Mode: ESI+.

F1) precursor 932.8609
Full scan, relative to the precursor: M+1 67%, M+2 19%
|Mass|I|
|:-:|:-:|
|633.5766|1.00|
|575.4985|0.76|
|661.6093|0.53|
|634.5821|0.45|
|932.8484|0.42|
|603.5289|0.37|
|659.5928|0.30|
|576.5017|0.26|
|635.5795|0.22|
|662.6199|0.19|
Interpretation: Composition C59H114NO6+; not identified further. A better scan would help confirm this. tR 609 s. Collision energy 20.

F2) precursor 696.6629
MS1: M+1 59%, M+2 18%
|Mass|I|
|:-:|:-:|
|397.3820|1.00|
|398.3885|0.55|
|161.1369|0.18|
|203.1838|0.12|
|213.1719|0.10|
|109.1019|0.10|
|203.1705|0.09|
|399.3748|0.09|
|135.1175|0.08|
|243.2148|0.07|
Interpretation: [M+NH4]+ of C47H82O2; probably SE 29:1/18:1, CCCCCCCCC=CCCCCCCCC(=O)OC1CCC2(C)C(=CCC3C2CCC2(C)C(C(C)CCC(CC)C(C)C)CCC32)C1 or a near isomer. Class: Steroids and steroid derivatives. Estimated probability 0.90. tR 608 s. Collision energy 20.
Annotated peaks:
  398.3885 = C29H50+•
  397.3820 = C29H49+
  109.1019 = C8H13+
Ranked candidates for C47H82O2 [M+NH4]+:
  37% SE 29:1/18:1, CCCCCCCCC=CCCCCCCCC(=O)OC1CCC2(C)C(=CCC3C2CCC2(C)C(C(C)CCC(CC)C(C)C)CCC32)C1
  10% CCCCCC=CCC=CCCCCCCCC(=O)OC1CCCC2CCC3C4CCC(C(C)CCC(CC)C(C)C)C4(C)CCC3C21C
  3% CCCCCCCCC=CCCCCCCCC(=O)OCC1CCC2(C)C3CCC4(C)C(CCC4C(C)CCC(CC)C(C)C)C3=CCC12 (in silico)
  50% other

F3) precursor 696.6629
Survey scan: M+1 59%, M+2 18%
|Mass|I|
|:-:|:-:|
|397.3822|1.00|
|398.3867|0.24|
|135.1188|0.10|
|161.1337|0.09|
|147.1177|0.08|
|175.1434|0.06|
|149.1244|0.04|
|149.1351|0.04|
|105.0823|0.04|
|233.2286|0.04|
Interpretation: Likely formula C47H82O2 ([M+NH4]+, ion C47H86NO2+). A better scan would help confirm this. Estimated probability 0.91. tR 609 s. Collision energy 20.
Annotated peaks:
  397.3822 = C29H49+
  147.1177 = C11H15+
Ranked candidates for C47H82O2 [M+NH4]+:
  20% SE 29:1/18:1, CCCCCCCCC=CCCCCCCCC(=O)OC1CCC2(C)C(=CCC3C2CCC2(C)C(C(C)CCC(CC)C(C)C)CCC32)C1
  3% CCCCCCCCCC=CCCCCCCCC(=O)OC1CCC2(C)C(=CCC3C2CCC2(C)C(C(C)CCC(C)C(C)C)CCC32)C1
  77% other

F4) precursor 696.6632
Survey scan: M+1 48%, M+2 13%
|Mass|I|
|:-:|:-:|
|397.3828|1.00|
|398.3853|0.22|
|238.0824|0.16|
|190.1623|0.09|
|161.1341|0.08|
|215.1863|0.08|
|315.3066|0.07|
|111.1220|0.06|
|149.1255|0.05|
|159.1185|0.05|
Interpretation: Likely formula C47H82O2 ([M+NH4]+, ion C47H86NO2+). Class: Steroids and steroid derivatives. Estimated probability 0.98. tR 610 s. Collision energy 20.
Annotated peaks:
  397.3828 = C29H49+
  315.3066 = C23H39+
Ranked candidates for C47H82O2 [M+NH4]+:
  23% SE 29:1/18:1, CCCCCCCCC=CCCCCCCCC(=O)OC1CCC2(C)C(=CCC3C2CCC2(C)C(C(C)CCC(CC)C(C)C)CCC32)C1
  3% CCCCCCCCCC=CCCCCCCCC(=O)OC1CCC2(C)C(=CCC3C2CCC2(C)C(C(C)CCC(C)C(C)C)CCC32)C1
  74% other

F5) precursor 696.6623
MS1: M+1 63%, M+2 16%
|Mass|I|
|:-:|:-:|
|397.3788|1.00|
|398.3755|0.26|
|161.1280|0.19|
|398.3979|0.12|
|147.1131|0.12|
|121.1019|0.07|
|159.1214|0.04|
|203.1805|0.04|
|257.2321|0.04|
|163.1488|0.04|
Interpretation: Composition C47H86NO2+; not identified further. A better scan would help confirm this. Much of the strong signal is not assigned to this ion. tR 608 s. Collision energy 20.

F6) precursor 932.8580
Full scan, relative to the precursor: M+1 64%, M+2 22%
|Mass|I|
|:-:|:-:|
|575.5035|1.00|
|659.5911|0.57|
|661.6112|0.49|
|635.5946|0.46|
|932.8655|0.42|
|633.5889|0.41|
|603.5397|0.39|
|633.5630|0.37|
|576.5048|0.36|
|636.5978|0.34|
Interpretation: Composition C59H114NO6+; not identified further. Class: Glycerolipids. A better scan would help confirm this. Estimated probability 0.94. tR 610 s. Collision energy 20.
Annotated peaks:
  932.8655 = C59H114NO6+ (precursor)
  661.6112 = C43H81O4+
  635.5946 = C41H79O4+
  575.5035 = C37H67O4+

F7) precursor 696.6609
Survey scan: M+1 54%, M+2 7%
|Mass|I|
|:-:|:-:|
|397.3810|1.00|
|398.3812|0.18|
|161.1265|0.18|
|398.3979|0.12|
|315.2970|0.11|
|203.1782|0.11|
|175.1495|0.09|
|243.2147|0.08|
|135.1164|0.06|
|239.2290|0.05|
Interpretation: Likely formula C47H82O2 ([M+NH4]+, ion C47H86NO2+). Class: Steroids and steroid derivatives. Estimated probability 0.98. tR 607 s. Collision energy 20.
Annotated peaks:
  398.3979 = C25H52NO2+
  397.3810 = C29H49+
  203.1782 = C15H23+
Ranked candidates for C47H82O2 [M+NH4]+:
  27% SE 29:1/18:1, CCCCCCCCC=CCCCCCCCC(=O)OC1CCC2(C)C(=CCC3C2CCC2(C)C(C(C)CCC(CC)C(C)C)CCC32)C1
  73% other

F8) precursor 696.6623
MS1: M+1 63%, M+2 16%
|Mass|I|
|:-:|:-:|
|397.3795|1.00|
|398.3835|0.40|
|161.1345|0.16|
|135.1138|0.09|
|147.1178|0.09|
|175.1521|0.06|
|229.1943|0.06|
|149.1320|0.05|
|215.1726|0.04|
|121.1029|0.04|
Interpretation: Composition C47H86NO2+; not identified further. A better scan would help confirm this. tR 608 s. Collision energy 20.

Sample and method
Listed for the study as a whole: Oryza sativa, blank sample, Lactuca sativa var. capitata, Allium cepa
Instrument: Waters Xevo G2 Q-Tof
Sample metadata: organism: Persea americana; tissue: fruit storage parenchyma(fruit flesh)
Title: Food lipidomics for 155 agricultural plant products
